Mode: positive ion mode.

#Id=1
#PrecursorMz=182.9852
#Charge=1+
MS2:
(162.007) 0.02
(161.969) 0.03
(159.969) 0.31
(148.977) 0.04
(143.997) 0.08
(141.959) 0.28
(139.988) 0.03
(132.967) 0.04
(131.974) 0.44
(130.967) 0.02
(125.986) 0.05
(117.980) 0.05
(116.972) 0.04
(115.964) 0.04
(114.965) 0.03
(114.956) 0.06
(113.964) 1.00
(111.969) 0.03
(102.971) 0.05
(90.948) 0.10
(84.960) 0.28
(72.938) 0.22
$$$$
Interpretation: Likely inorganic or metal-containing ion. Elutes at 73 s.

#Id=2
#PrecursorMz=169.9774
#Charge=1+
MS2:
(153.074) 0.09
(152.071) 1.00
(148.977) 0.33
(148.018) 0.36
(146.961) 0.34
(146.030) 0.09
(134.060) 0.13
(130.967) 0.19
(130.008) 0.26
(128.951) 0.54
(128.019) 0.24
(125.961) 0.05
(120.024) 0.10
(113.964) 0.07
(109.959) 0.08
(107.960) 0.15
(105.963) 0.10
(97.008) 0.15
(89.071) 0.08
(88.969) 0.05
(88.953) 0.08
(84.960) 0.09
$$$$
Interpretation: Likely iron adduct ion: FeC4H6N2O2+. Elutes at 72 s.

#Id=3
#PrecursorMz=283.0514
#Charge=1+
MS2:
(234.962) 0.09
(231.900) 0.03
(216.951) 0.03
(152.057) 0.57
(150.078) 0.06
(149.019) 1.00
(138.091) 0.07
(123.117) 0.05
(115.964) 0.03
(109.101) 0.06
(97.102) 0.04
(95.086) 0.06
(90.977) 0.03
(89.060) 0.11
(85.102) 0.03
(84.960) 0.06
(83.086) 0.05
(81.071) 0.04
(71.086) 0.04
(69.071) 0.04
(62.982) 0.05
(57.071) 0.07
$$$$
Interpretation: Formula: undetermined. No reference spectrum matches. Elutes at 77 s.

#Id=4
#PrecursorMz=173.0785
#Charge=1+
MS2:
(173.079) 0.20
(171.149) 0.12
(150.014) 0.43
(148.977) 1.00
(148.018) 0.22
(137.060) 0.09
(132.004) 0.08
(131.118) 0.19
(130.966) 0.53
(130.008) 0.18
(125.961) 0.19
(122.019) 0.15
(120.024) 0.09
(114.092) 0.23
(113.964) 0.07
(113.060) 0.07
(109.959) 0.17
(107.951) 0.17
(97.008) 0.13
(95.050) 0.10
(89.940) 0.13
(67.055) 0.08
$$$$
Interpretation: Best ion formula, uncertain: C6H14NaO4+. The call may need more than this one scan. Much of the strong signal is not assigned to this ion. Elutes at 84 s.

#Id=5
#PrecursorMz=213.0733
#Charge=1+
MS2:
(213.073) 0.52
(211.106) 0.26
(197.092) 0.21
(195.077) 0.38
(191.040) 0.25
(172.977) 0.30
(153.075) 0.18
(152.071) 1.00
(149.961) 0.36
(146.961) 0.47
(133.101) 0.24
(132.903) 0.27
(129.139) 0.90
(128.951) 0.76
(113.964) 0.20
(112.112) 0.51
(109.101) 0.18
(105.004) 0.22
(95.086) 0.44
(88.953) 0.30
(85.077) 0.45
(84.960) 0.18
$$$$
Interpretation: Formula: undetermined. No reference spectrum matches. Elutes at 79 s.

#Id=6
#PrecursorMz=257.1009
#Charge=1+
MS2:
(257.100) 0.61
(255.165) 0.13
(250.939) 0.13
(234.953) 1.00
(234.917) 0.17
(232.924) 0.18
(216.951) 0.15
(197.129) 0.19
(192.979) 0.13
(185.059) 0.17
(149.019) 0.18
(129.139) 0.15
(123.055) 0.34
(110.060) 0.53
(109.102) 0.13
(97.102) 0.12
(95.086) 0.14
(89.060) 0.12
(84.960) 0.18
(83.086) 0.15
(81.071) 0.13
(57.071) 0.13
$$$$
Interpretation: Small ions: 123.055 C6H7N2O+, 110.060 C6H8NO+, 109.102 C8H13+, 97.102 C7H13+, 95.086 C7H11+, 89.060 C4H9O2+, 83.086 C6H11+. Formula: undetermined. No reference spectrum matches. Elutes at 71 s.

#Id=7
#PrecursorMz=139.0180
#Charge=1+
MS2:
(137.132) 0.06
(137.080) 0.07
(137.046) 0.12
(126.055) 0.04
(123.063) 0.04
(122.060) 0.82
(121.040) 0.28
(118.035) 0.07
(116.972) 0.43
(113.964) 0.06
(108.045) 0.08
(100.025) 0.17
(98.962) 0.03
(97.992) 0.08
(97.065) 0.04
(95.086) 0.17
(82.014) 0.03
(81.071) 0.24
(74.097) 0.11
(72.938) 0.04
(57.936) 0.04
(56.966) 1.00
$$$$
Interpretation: Formula: undetermined. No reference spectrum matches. Elutes at 69 s.

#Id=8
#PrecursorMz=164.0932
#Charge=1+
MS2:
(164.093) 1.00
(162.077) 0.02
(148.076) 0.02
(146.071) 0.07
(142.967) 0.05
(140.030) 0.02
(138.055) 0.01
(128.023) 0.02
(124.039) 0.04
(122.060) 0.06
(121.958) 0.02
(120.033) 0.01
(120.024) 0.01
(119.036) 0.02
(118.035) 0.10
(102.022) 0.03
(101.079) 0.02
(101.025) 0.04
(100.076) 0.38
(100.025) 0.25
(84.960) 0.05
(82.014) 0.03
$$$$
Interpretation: Best ion formula, uncertain: C7H10N5+. The call may need more than this one scan. Elutes at 71 s.

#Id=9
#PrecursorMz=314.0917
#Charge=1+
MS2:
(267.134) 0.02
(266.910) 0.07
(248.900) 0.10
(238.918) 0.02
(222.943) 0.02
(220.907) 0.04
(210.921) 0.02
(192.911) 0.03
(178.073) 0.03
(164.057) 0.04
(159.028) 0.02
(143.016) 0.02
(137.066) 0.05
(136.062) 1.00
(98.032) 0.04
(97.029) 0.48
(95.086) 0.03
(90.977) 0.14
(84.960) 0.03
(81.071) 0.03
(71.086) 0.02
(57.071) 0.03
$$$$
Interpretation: [M+H]+ of C11H15N5O4S; best candidate, uncertain: 5'-Deoxy-5'-(methylsulfinyl)adenosine, C[S+]([O-])CC1OC(n2cnc3c(N)ncnc32)C(O)C1O. Class: 5'-deoxyribonucleosides. Elutes at 80 s.
Possible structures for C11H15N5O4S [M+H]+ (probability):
- 5'-Deoxy-5'-(methylsulfinyl)adenosine, C[S+]([O-])CC1OC(n2cnc3c(N)ncnc32)C(O)C1O: 0.68
- other: 0.32
Annotated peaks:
- 97.029 C5H5O2+
- 136.062 C5H6N5+
- 164.057 C6H6N5O+

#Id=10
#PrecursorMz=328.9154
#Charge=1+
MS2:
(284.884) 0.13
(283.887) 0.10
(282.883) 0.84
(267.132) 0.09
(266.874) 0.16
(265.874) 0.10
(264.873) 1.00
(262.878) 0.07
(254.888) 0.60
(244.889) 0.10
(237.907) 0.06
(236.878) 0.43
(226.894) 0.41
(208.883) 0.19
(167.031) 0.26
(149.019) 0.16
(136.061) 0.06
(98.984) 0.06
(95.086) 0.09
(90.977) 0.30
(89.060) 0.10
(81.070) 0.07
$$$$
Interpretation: Likely inorganic or metal-containing ion. Elutes at 74 s.

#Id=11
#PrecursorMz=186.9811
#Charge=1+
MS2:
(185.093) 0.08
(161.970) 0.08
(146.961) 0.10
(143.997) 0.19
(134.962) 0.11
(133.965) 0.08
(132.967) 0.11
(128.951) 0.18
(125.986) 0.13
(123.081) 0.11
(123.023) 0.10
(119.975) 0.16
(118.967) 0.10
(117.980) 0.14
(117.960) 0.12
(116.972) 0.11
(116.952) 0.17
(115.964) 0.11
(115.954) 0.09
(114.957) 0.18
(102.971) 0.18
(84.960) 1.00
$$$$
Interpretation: Likely inorganic or metal-containing ion. Elutes at 73 s.

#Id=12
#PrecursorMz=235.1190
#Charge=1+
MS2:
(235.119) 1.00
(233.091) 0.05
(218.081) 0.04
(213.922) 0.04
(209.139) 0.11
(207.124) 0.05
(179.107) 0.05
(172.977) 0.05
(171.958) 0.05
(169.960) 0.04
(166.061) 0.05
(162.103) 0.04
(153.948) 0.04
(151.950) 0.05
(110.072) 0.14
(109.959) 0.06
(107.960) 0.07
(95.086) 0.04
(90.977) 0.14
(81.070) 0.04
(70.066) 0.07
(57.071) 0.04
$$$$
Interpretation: Best ion formula, uncertain: C11H15N4O2+. The call may need more than this one scan. Elutes at 72 s.

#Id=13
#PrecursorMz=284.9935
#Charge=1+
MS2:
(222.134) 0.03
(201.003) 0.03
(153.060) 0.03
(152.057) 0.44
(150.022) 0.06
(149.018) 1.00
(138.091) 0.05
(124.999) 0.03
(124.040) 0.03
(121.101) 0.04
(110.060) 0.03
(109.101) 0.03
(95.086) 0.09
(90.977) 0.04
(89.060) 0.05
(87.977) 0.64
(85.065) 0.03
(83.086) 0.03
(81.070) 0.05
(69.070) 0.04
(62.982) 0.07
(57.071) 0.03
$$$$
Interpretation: Small ions: 81.070 C6H9+. Formula: undetermined. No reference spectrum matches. Elutes at 76 s.

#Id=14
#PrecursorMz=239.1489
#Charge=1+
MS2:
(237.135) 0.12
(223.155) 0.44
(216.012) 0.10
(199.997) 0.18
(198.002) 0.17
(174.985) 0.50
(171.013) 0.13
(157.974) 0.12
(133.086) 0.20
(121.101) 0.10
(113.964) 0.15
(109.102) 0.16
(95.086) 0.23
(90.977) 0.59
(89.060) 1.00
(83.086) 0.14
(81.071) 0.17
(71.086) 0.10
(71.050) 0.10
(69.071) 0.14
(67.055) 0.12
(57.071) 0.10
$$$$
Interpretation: Best ion formula, uncertain: C10H23O6+. Elutes at 78 s.
Possible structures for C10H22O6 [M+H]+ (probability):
- pentaethylene glycol, OCCOCCOCCOCCOCCO: 0.18
- other: 0.82
Annotated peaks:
- 57.071 C4H9+
- 67.055 C5H7+
- 69.071 C5H9+
- 71.050 C4H7O+
- 71.086 C5H11+
- 81.071 C6H9+
- 83.086 C6H11+
- 89.060 C4H9O2+
- 95.086 C7H11+
- 109.102 C8H13+
- 121.101 C9H13+
- 133.086 C6H13O3+

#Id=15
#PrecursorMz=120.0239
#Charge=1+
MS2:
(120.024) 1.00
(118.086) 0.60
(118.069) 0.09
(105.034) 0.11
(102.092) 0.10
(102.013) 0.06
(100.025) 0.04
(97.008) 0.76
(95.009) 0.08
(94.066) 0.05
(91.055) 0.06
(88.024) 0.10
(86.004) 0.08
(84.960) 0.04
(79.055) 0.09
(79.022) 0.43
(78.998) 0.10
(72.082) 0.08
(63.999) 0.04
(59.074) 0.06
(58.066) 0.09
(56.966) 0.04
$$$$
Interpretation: Formula: undetermined. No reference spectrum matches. Elutes at 75 s.

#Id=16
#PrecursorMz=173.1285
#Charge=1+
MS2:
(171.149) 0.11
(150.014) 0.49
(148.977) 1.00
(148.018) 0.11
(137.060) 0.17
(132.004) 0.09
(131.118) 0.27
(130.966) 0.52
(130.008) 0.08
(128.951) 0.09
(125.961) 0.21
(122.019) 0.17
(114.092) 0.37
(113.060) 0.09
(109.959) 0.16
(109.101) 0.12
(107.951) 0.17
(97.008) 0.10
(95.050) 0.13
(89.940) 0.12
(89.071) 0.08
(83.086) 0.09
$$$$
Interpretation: Best ion formula, uncertain: C8H17N2O2+. Much of the strong signal is not assigned to this ion. Elutes at 80 s.

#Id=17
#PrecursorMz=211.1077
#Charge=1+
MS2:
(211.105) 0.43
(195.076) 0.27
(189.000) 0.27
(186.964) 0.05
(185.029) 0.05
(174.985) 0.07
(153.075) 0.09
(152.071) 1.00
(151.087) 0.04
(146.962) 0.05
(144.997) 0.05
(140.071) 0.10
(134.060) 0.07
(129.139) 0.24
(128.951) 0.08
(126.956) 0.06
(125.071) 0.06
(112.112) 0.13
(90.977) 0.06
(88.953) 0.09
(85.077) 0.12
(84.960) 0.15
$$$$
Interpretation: Best ion formula, uncertain: C10H15N2O3+. Elutes at 72 s.
Annotated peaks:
- 85.077 C4H9N2+
- 112.112 C7H14N+
- 125.071 C6H9N2O+
- 134.060 C8H8NO+
- 140.071 C7H10NO2+
- 152.071 C8H10NO2+
- 195.076 C9H11N2O3+

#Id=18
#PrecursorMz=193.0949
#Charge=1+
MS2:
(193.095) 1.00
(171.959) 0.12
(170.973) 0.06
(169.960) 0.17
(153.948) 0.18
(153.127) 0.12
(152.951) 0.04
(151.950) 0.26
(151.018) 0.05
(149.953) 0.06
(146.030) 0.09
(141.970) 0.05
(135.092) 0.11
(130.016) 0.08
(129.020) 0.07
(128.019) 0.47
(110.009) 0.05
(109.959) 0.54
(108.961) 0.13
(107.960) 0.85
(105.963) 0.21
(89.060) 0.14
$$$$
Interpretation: The ion is C8H14N2NaO2+. This ion alone may not settle the call. Much of the strong signal is not assigned to this ion. Elutes at 87 s.

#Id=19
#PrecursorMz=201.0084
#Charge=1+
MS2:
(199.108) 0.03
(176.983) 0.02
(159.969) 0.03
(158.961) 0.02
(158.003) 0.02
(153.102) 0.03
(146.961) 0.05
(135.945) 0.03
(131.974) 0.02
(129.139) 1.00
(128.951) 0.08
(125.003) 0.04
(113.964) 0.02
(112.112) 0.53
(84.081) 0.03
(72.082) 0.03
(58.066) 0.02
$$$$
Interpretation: Likely iron adduct ion: FeC6H11NO3+. Elutes at 74 s.

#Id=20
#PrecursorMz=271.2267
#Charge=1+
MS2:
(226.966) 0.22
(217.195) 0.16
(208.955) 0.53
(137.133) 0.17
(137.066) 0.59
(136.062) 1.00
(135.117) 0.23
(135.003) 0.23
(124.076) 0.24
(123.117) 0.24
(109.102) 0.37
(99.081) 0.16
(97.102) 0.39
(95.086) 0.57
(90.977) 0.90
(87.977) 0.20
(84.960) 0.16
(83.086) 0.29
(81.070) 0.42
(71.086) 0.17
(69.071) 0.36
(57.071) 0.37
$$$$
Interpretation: Best ion formula, uncertain: C16H31O3+. Elutes at 77 s.
Annotated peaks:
- 57.071 C4H9+
- 69.071 C5H9+
- 71.086 C5H11+
- 81.070 C6H9+
- 83.086 C6H11+
- 95.086 C7H11+
- 97.102 C7H13+
- 99.081 C6H11O+
- 109.102 C8H13+
- 123.117 C9H15+
- 135.117 C10H15+
- 137.133 C10H17+
- 217.195 C16H25+

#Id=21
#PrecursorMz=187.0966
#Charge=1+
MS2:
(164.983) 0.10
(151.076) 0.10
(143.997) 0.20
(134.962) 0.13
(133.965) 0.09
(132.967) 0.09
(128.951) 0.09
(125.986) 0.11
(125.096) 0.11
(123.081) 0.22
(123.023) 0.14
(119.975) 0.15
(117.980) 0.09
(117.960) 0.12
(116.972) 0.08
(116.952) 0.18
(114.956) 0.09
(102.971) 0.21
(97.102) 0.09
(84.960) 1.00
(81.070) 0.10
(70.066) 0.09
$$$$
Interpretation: Likely formula C9H14O4 ([M+H]+, ion C9H15O4+). Much of the strong signal is not assigned to this ion. Elutes at 78 s.

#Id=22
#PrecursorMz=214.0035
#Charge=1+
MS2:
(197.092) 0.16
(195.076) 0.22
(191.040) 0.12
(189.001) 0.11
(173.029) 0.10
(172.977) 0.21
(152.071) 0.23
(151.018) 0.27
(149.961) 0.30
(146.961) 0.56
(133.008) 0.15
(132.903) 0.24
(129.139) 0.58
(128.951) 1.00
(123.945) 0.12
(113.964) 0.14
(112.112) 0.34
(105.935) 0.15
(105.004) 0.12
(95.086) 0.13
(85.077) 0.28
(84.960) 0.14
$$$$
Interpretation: Likely iron adduct ion: FeC6H10N2O3+. Elutes at 76 s.

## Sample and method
Organism: Streptomyces nojiriensis
Mass spectrometer: Q Exactive HF
Study design: Test upload of LC-MS data from Streptomyces nojiriensis, strain JCM3382, with three runs that appear to be replicates.
Strain: JCM3382
Project: Test upload 20210730 test Data set
Repository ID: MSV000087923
